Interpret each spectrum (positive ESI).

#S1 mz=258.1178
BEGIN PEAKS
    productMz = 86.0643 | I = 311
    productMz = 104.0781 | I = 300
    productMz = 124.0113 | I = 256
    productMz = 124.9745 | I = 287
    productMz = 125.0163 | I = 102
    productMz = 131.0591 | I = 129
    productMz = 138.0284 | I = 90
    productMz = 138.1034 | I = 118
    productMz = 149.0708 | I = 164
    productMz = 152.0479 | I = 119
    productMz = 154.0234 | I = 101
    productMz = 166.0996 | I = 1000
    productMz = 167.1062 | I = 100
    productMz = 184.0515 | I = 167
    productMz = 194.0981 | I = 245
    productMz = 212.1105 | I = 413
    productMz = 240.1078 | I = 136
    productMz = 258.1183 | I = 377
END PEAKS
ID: Precursor loses H2O to 240.1078. Observed at 2.0 min.

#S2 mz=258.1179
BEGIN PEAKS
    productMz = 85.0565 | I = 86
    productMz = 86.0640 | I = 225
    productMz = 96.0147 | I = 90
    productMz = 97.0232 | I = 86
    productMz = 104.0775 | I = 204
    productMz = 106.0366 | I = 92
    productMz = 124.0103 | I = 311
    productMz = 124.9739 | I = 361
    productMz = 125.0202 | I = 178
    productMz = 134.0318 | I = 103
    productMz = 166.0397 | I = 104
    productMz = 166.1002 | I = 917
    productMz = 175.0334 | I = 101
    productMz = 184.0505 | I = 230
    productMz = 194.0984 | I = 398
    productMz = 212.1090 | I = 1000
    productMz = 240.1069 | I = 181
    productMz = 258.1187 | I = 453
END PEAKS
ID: Precursor loses H2O to 240.1069. Observed at 2.0 min.

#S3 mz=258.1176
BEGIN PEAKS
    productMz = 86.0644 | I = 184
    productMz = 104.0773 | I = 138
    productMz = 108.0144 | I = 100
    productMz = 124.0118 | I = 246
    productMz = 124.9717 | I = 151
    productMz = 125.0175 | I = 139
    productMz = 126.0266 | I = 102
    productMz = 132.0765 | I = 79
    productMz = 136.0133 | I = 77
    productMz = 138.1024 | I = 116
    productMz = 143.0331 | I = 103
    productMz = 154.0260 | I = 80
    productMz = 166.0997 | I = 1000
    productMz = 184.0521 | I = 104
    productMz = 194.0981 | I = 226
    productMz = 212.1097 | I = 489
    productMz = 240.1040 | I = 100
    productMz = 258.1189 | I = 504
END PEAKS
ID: Formula candidates: C12H20NO3S+ (score 0.10, explains 32%). Observed at 2.1 min.

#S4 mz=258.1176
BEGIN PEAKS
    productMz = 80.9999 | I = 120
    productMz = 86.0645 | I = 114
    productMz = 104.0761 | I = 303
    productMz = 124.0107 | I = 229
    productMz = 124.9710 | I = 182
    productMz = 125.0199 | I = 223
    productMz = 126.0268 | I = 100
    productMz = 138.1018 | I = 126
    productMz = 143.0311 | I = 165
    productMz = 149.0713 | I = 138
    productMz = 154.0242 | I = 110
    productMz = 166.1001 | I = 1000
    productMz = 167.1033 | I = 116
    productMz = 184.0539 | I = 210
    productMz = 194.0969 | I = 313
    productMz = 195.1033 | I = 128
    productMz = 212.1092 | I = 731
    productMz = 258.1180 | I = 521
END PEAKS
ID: Unknown. Observed at 2.1 min.

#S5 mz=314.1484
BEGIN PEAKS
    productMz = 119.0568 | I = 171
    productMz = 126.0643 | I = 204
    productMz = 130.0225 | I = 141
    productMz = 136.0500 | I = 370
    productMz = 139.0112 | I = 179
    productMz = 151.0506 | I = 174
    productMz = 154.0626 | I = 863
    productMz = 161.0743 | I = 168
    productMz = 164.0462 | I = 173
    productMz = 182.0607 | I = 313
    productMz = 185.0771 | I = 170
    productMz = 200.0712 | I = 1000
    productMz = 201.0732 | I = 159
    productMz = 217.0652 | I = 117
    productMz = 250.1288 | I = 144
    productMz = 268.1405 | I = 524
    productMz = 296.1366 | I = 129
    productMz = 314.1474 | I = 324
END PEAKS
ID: Ion formula probably C15H21N3NaO3+. Observed at 2.2 min.
Assigned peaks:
126.0643: C3H9N3NaO+
136.0500: C6H6N3O+
139.0112: C3H4N2NaO3+
151.0506: C7H7N2O2+
154.0626: C9H9NNa+
182.0607: C12H8NO+
200.0712: C12H10NO2+
296.1366: C15H19N3NaO2+
314.1474: precursor

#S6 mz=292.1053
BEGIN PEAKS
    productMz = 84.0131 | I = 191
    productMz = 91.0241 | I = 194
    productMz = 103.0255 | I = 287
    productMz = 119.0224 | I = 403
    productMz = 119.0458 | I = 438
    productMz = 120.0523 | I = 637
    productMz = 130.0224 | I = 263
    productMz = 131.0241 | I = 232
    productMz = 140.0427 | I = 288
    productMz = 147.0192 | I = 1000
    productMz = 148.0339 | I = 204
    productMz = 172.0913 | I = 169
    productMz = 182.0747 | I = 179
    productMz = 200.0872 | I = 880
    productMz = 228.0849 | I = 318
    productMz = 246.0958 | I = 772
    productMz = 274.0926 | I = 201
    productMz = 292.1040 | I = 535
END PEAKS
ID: Ion formula probably C12H14N5O4+. Observed at 2.2 min.

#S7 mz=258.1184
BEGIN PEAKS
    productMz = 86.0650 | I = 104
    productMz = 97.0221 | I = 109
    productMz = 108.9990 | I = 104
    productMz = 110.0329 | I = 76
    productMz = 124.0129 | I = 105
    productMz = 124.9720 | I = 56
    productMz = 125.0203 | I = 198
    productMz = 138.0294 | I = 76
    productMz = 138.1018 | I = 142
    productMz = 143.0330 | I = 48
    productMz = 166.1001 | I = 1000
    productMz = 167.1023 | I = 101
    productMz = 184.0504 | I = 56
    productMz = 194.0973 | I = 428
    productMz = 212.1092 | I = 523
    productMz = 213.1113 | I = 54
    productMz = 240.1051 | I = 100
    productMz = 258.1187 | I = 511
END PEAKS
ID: Fragments with one fitting formula: 138.0294 C5H4N3O2+. Observed at 2.3 min.

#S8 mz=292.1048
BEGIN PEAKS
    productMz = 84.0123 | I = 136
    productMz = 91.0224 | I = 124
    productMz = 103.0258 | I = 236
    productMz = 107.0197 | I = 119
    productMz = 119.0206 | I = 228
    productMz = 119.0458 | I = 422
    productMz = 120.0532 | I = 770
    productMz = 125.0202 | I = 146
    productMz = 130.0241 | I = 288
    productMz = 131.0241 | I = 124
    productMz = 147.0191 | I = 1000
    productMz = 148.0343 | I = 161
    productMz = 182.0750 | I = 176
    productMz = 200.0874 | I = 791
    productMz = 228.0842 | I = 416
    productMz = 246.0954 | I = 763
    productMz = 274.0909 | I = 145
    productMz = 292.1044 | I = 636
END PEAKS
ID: Ion formula probably C12H14N5O4+. Observed at 2.3 min.
Assigned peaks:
119.0458: C3H7N2O3+
130.0241: C3H4N3O3+
148.0343: C3H6N3O4+
228.0842: C8H12N4O4+•
292.1044: precursor

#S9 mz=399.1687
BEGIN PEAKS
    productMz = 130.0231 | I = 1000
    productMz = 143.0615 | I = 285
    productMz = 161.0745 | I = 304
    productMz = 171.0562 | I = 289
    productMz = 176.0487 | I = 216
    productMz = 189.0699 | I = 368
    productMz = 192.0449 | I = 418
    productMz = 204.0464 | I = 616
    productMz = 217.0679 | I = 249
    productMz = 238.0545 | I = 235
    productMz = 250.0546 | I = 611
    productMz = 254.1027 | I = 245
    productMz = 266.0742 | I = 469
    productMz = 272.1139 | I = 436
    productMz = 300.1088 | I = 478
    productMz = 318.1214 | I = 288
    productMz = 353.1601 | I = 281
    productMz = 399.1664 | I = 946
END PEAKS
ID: Unassigned. Observed at 2.3 min.

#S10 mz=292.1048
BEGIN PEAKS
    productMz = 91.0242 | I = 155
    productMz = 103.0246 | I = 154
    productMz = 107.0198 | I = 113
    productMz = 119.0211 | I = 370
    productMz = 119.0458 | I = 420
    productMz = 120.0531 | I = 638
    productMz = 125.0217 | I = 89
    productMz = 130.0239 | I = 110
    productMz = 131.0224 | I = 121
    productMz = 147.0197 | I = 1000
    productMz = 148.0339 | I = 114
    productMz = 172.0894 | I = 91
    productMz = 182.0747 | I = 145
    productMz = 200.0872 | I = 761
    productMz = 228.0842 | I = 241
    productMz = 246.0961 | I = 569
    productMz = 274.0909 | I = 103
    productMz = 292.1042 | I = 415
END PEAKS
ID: Ion formula probably C12H14N5O4+. Observed at 2.3 min.
Assigned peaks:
119.0458: C3H7N2O3+
130.0239: C3H4N3O3+
228.0842: C8H12N4O4+•
292.1042: precursor

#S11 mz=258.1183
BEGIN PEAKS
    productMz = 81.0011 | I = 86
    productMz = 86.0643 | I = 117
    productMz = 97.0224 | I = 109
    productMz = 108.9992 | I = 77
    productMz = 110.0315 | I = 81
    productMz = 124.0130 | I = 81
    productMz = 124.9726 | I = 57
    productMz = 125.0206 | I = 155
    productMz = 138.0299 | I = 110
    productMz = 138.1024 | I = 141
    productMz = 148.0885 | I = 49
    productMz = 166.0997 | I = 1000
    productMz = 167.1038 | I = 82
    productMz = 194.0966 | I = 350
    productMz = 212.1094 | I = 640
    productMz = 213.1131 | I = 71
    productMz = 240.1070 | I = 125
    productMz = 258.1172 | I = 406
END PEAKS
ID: Precursor loses H2O to 240.1070. Observed at 2.3 min.

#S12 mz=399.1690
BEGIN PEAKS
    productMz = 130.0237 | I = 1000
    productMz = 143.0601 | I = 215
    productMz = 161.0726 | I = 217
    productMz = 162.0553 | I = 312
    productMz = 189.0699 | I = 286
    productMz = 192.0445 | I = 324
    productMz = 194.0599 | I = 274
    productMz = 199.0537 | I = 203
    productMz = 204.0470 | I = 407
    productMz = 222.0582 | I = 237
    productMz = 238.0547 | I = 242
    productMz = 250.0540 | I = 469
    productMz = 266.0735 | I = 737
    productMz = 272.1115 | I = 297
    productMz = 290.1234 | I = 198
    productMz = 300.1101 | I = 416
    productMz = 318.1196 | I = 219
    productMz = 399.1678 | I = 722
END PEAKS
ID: Fragments with one fitting formula: 143.0601 C9H7N2+. Observed at 2.4 min.

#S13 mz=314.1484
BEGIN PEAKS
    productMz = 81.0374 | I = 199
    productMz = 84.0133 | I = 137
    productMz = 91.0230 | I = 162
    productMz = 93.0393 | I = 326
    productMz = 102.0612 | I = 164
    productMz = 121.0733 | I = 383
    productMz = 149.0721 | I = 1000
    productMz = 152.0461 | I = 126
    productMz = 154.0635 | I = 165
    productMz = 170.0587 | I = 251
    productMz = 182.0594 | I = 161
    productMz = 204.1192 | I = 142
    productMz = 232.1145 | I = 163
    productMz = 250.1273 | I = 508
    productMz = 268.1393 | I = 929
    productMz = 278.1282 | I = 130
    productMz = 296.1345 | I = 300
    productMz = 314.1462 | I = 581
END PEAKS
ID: Ion formula probably C15H21N3NaO3+. This scan alone may not settle the call. Observed at 2.4 min.

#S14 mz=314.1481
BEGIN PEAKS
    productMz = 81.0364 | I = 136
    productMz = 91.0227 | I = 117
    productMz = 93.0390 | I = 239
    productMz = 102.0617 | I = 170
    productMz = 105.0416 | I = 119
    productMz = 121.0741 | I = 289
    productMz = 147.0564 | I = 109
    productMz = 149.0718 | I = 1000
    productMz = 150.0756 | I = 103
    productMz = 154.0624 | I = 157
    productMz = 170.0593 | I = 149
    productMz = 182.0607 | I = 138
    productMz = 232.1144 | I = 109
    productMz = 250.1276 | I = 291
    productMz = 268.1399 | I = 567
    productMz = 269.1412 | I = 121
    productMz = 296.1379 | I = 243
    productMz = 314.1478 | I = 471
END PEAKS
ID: Precursor loses H2O to 296.1379. Observed at 2.4 min.

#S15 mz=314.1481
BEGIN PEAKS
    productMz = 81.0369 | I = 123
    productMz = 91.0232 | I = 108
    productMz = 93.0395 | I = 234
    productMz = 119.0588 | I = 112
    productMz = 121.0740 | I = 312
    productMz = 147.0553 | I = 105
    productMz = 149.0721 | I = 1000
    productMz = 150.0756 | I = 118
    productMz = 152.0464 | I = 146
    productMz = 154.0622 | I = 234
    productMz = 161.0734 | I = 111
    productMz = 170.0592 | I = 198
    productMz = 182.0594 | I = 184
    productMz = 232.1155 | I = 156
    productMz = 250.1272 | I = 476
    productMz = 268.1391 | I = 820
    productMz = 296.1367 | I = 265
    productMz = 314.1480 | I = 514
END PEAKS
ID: Precursor loses H2O to 296.1367. Observed at 2.4 min.

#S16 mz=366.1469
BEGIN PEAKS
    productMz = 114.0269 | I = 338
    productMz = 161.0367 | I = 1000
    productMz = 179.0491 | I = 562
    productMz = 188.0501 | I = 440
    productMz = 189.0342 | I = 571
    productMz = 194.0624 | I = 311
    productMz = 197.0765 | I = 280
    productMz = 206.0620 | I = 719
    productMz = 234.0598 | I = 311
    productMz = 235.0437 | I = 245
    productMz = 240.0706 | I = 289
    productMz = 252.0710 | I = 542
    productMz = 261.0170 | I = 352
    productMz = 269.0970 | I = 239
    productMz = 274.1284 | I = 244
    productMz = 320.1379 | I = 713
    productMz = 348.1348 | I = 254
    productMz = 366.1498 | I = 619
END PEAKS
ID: Likely calcium adduct ion: CaC14H27N2O5Na+. Observed at 2.4 min.

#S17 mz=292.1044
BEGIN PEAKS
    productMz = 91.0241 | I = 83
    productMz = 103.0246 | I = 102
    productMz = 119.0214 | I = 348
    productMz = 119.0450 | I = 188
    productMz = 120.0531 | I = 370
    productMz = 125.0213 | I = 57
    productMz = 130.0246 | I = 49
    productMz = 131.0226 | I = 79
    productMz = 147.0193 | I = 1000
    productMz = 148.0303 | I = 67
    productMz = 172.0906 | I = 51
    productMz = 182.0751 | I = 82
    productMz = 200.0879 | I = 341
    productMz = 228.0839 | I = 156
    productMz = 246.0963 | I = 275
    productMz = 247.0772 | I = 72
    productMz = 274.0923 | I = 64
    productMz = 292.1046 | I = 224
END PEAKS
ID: Ion formula probably C12H14N5O4+. Observed at 2.4 min.
Assigned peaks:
119.0450: C3H7N2O3+
130.0246: C3H4N3O3+
274.0923: C12H12N5O3+
292.1046: precursor

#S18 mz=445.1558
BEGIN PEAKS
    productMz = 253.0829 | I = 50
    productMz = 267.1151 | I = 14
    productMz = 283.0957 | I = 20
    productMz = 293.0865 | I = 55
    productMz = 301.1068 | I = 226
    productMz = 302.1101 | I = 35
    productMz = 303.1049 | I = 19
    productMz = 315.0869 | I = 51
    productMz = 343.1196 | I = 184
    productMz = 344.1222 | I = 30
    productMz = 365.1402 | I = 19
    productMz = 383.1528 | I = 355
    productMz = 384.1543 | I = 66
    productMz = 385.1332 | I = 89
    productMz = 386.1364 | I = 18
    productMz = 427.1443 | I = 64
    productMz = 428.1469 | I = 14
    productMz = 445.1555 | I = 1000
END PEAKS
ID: Formula candidates: C21H25N4O5S+ (score 0.25, explains 90%). Precursor loses H2O to 427.1443, C2H4O2 to 385.1332. Observed at 2.4 min.

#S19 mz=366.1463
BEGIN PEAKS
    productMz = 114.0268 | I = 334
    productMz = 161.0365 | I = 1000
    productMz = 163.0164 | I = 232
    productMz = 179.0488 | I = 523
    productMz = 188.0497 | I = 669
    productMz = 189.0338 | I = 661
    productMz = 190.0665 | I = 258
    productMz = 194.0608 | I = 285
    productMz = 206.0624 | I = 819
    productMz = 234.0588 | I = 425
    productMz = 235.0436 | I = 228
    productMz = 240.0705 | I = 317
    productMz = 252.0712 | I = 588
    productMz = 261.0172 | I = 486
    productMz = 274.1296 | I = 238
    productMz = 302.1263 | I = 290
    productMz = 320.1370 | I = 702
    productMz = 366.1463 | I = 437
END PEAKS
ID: Likely calcium adduct ion: CaC14H27N2O5Na+. Observed at 2.4 min.

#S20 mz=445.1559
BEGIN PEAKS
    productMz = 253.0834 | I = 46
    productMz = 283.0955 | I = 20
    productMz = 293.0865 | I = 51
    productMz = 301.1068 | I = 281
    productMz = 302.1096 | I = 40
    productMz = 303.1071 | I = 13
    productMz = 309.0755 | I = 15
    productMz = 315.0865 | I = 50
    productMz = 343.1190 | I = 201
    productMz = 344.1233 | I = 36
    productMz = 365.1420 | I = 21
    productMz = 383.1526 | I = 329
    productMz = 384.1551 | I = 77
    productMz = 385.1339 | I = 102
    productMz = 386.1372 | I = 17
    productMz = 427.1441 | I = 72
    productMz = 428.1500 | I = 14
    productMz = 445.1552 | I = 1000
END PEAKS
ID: Formula candidates: C21H25N4O5S+ (score 0.32, explains 97%). Precursor loses H2O to 427.1441, C2H4O2 to 385.1339. Observed at 2.5 min.

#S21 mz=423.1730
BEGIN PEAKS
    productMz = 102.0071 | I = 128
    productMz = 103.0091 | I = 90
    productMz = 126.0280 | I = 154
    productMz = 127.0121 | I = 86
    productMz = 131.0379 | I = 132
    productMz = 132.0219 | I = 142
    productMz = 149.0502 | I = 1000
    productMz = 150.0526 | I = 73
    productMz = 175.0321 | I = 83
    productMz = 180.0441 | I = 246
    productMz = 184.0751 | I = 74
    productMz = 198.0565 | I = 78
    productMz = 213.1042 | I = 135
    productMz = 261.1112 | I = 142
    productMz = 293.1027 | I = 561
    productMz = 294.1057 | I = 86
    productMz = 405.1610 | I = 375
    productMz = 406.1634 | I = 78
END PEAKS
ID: Precursor loses H2O to 405.1610. Observed at 2.5 min.

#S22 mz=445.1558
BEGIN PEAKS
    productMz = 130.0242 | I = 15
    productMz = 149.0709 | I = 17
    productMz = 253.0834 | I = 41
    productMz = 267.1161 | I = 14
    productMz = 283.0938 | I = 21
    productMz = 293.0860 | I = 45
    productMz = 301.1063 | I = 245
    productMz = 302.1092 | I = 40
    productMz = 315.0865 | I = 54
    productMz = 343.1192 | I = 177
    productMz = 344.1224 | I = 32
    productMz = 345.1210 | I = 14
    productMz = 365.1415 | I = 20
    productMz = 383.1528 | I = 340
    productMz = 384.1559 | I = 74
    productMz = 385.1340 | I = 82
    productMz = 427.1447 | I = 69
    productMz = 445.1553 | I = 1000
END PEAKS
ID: Formula candidates: C21H25N4O5S+ (score 0.24, explains 97%). Precursor loses H2O to 427.1447, C2H4O2 to 385.1340. Observed at 2.5 min.

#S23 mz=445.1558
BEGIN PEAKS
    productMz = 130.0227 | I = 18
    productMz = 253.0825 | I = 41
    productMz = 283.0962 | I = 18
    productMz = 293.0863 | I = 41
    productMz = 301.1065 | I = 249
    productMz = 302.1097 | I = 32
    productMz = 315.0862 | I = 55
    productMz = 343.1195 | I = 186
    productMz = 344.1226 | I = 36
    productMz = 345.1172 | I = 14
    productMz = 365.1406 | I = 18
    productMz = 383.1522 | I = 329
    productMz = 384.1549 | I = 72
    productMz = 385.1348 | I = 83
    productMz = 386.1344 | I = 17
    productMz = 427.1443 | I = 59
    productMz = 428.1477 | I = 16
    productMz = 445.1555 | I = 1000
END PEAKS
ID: Formula candidates: C21H25N4O5S+ (score 0.34, explains 89%). Precursor loses H2O to 427.1443, C2H4O2 to 385.1348. Observed at 2.5 min.

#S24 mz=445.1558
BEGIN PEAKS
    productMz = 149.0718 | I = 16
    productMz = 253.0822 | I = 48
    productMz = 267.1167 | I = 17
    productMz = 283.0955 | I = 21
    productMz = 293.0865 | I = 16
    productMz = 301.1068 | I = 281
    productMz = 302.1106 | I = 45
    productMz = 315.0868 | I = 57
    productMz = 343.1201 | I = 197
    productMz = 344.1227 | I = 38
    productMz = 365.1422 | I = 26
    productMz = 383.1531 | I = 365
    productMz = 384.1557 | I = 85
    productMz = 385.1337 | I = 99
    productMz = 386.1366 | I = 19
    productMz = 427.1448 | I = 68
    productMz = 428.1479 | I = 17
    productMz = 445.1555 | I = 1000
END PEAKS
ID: Formula candidates: C21H25N4O5S+ (score 0.25, explains 90%). Precursor loses H2O to 427.1448, C2H4O2 to 385.1337. Observed at 2.6 min.

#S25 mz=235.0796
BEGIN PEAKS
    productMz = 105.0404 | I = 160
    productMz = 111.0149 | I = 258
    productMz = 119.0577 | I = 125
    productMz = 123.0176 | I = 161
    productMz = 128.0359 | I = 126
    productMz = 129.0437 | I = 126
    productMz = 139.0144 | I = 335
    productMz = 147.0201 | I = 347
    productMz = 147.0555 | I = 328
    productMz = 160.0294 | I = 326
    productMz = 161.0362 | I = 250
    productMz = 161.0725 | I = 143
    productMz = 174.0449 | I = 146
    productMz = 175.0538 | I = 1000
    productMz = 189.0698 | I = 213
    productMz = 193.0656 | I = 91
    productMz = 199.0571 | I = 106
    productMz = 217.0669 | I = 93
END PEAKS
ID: Precursor loses 2 H2O to 199.0571. Observed at 2.7 min.

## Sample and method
Species: Chroogomphus tometosus
Acquired on: impact HD
This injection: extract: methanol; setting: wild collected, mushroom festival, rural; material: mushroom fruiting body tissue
Title: Mount Pisgah Mushrooms 2019 Samples
Keywords: Mushrooms, Mount Pisgah
